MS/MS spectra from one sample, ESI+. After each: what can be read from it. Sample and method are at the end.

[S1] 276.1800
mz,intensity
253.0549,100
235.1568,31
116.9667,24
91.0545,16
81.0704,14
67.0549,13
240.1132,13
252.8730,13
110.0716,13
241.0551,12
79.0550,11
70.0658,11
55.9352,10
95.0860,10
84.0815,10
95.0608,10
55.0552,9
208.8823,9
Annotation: By mass alone: 95.0860 C7H11+, 95.0608 C5H7N2+, 91.0545 C7H7+, 84.0815 C5H10N+, 81.0704 C6H9+, 79.0550 C6H7+, 70.0658 C4H8N+, 67.0549 C5H7+. No formula scored well. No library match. Observed at 222 s.

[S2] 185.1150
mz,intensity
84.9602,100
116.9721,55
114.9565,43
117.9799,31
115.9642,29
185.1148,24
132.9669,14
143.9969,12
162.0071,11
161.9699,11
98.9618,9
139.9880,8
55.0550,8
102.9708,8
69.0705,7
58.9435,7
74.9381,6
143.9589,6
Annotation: Likely inorganic or metal-containing ion. This scan alone may not settle the call. Observed at 222 s.

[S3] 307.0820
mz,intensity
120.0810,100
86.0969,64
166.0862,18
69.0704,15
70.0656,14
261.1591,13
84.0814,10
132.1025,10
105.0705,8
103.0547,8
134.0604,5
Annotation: By mass alone: 120.0810 C8H10N+, 105.0705 C8H9+, 103.0547 C8H7+, 86.0969 C5H12N+, 84.0814 C5H10N+, 70.0656 C4H8N+, 69.0704 C5H9+. No formula scored well. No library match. Observed at 223 s.

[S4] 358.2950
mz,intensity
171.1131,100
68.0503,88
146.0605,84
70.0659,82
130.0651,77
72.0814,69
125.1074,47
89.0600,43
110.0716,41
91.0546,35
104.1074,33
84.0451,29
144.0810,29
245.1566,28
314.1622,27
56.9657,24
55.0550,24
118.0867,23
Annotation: Tentative composition C20H40NO4+. This scan alone may not settle the call. Observed at 224 s.

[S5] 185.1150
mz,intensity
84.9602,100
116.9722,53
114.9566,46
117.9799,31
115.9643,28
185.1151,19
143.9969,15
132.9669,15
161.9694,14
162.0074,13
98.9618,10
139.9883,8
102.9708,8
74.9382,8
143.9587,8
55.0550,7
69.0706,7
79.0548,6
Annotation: Likely inorganic or metal-containing ion. This scan alone may not settle the call. Observed at 224 s.

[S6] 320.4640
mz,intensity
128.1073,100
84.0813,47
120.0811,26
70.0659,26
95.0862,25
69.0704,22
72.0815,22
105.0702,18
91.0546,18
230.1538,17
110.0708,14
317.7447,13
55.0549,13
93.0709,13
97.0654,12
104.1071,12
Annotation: By mass alone: 120.0811 C8H10N+, 105.0702 C8H9+, 95.0862 C7H11+, 91.0546 C7H7+, 84.0813 C5H10N+, 72.0815 C4H10N+, 70.0659 C4H8N+, 69.0704 C5H9+. No formula scored well. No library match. Observed at 224 s.

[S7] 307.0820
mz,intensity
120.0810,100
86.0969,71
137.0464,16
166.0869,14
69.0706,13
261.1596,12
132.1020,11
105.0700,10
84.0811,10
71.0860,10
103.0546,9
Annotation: By mass alone: 120.0810 C8H10N+, 105.0700 C8H9+, 103.0546 C8H7+, 86.0969 C5H12N+, 84.0811 C5H10N+, 71.0860 C5H11+, 69.0706 C5H9+. No formula scored well. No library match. Observed at 225 s.

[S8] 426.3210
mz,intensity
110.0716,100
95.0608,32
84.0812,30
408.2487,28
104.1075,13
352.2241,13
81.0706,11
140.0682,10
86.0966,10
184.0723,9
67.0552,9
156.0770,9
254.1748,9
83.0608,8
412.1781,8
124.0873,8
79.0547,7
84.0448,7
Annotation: By mass alone: 104.1075 C5H14NO+, 95.0608 C5H7N2+, 86.0966 C5H12N+, 84.0812 C5H10N+, 83.0608 C4H7N2+, 81.0706 C6H9+, 79.0547 C6H7+, 67.0552 C5H7+. No formula scored well. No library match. Observed at 225 s.

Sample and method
Species: Papio
MS platform: Q Exactive
Preparation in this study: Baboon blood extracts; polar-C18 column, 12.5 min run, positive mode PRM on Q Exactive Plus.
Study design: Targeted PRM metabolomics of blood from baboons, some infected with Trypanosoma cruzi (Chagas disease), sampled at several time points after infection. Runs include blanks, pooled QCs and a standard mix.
Material: blood
Method: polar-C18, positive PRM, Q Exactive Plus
Title: Massive UTEP BB Pos PRM 04192019
